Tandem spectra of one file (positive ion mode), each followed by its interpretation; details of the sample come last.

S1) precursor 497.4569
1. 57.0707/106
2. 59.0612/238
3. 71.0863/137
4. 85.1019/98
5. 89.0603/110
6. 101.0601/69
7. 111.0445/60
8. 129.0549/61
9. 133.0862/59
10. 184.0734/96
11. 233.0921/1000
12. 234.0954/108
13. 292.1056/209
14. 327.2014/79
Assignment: Ion formula C31H61O4+; adduct and structure open. This scan alone may not settle the call. Some main peaks are unassigned, so the spectrum may be mixed. Eluted at 78 s.

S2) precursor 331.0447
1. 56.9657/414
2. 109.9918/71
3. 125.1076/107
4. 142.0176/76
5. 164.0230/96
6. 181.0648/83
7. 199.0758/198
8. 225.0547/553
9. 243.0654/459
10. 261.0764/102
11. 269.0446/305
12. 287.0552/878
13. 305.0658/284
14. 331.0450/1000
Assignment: Neutral losses: CO2 to 287.0552. Fragments with one fitting formula: 125.1076 C7H13N2+. No formula scored well. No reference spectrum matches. Eluted at 79 s.

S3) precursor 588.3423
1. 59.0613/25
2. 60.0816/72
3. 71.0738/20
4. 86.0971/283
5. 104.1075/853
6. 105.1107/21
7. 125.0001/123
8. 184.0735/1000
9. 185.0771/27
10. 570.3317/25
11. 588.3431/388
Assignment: Fragments with one fitting formula: 104.1075 C5H14NO+, 86.0971 C5H12N+, 60.0816 C3H10N+. No formula scored well. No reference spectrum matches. Eluted at 79 s.

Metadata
Species: Homo sapiens
Preparation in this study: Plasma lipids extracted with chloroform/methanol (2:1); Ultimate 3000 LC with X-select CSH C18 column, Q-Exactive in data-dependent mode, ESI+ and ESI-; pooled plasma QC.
Material: plasma
Extract: chloroform/methanol (2:1)
Data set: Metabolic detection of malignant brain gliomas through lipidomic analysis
Keywords: Malignant brain gliomas, Lipidomics
Accession: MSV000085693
